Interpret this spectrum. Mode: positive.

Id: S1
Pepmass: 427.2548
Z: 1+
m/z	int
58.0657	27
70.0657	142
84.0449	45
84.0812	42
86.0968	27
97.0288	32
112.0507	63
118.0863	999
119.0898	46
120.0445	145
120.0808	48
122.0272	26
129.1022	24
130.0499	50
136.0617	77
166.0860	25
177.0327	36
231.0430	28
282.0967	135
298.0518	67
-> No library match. No confident formula. By mass alone: 118.0863 C5H12NO2+, 70.0657 C4H8N+. It comes off at 0.5 min.

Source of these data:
Species: Mus musculus
Mass spectrometer: Q Exactive Plus
Sample: method: C8 column, positive mode, Q Exactive Plus; time: 17 days after infection; material: liver; health: acute Chagas disease; treatment: infected, benznidazole; strain: C3H/HeJ
Project: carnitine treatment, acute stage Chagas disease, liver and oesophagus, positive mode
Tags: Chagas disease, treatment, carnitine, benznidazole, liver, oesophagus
